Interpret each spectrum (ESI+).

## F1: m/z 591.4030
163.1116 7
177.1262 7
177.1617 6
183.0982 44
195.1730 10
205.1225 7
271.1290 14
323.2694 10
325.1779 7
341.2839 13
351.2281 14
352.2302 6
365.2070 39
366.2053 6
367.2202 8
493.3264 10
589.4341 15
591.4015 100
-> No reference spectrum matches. No confident formula. Small ions: 163.1116 C11H15O+. Retention 378 s.

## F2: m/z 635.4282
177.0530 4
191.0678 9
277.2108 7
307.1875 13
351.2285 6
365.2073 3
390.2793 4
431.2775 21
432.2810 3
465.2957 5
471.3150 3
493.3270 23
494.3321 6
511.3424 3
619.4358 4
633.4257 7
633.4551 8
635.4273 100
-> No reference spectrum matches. No confident formula. Retention 378 s.

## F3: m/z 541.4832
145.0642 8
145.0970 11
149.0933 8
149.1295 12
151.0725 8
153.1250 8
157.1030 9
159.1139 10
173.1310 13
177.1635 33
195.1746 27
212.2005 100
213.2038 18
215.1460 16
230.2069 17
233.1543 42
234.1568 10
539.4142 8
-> Ion formula C33H65O5+; adduct and structure open. A better scan would help confirm this. Much of the strong signal is not assigned to this ion. Retention 379 s.

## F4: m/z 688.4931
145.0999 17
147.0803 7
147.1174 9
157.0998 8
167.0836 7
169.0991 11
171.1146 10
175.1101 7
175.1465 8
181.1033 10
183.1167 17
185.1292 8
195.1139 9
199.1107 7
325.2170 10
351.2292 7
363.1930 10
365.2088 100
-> Ion formula probably C44H66NO5+. Likely class: Prenol lipids. Estimated probability 0.82. Retention 373 s.
Assigned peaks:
147.0803: C10H11O+
175.1101: C12H15O+
175.1465: C13H19+
183.1167: C14H15+
199.1107: C14H15O+
351.2292: C24H31O2+
363.1930: C24H27O3+
365.2088: C24H29O3+

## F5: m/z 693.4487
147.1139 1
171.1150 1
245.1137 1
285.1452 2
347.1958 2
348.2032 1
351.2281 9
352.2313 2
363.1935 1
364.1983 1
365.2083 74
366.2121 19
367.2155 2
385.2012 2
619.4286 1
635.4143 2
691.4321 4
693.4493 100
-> Ion formula probably C44H62NaO5+. Another ion of the same compound would help confirm this. Estimated probability 0.70. Retention 372 s.
Assigned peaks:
351.2281: C22H32NaO2+
693.4493: C44H62NaO5+ precursor

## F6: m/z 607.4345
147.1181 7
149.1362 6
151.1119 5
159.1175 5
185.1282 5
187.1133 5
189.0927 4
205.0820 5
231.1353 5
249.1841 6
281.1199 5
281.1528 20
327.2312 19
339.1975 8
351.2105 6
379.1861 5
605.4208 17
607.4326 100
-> Ion formula probably C37H60NaO5+. Another ion of the same compound would help confirm this. Retention 364 s.

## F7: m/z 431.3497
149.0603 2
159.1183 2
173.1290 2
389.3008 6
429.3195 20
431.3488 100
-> Ion formula probably C26H48NaO3+. Another ion of the same compound would help confirm this. Retention 378 s.

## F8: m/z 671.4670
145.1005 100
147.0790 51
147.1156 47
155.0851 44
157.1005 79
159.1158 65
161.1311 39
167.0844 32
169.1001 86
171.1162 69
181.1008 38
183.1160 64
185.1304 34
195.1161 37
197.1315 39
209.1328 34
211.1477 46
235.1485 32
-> Ion formula probably C44H63O5+. Another ion of the same compound would help confirm this. Estimated probability 0.77. Retention 369 s.
Assigned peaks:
147.0790: C10H11O+
147.1156: C11H15+
155.0851: C12H11+
159.1158: C12H15+
161.1311: C12H17+
167.0844: C13H11+
169.1001: C13H13+
171.1162: C13H15+
181.1008: C14H13+
183.1160: C14H15+
195.1161: C15H15+
197.1315: C15H17+
211.1477: C16H19+

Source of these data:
Acquired on: maXis
Run type: standard
Method: LC-MS/MS, maXis Q-ToF, positive mode
Material: synthetic acyl ester mixture with fatty acid C22:6
Study: Synthetic mixtures of acyl esters
Accession: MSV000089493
